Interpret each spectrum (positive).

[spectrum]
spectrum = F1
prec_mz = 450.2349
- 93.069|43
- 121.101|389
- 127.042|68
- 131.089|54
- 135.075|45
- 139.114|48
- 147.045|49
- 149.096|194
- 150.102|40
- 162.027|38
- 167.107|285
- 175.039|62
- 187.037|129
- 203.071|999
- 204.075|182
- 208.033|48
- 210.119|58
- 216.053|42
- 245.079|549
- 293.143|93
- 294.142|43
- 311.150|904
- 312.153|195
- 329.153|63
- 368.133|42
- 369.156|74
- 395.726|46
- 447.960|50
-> Composition C20H36NO10+; not identified further. A better scan would help confirm this. Retention time: 3.1 min.

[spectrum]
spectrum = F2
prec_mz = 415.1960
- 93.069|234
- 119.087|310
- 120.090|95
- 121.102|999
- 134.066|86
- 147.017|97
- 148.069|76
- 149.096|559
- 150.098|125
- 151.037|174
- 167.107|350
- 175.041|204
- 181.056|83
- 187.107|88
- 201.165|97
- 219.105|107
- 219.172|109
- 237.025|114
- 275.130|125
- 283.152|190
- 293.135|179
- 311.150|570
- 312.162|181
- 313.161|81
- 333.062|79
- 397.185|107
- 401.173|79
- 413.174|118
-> Tentative composition C20H31O9+. (p = 0.60). Retention time: 3.1 min.
Annotated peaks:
93.069 = C7H9+
119.087 = C9H11+
121.102 = C9H13+
149.096 = C10H13O+
167.107 = C10H15O2+
237.025 = C7H9O9+
311.150 = C16H23O6+
397.185 = C20H29O8+

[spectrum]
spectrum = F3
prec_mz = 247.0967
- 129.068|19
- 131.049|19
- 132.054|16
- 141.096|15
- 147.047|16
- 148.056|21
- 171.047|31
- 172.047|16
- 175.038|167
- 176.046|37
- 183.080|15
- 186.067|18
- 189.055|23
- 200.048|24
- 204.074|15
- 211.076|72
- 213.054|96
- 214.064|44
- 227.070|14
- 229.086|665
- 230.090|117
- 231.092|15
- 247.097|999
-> Tentatively Marmesin, CC(C)(O)C1Cc2cc3ccc(=O)oc3cc2O1 (C14H14O4, [M+H]+). (p = 0.64). Retention time: 3.2 min.
Possible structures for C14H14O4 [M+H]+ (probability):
64% Marmesin, CC(C)(O)C1Cc2cc3ccc(=O)oc3cc2O1
9% Aegelinol, CC1(C)Oc2cc3oc(=O)ccc3cc2CC1O
3% CC(C)(O)C1COc2cc3oc(=O)ccc3cc21
24% other
Annotated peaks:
211.076 = C14H11O2+
213.054 = C13H9O3+
229.086 = C14H13O3+
247.097 = C14H15O4+ (precursor)

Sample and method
Organism or sample type: Citrus sinensis
Mass spectrometer: maXis 4G
Preparation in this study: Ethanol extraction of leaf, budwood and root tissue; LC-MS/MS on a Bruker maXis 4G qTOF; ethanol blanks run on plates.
Strain: Valencia scion
Genotype: rootstock Swingle
Disease rating: 3
Extract: ethanol
Setting: orchard grove
Material: Leaf
Study: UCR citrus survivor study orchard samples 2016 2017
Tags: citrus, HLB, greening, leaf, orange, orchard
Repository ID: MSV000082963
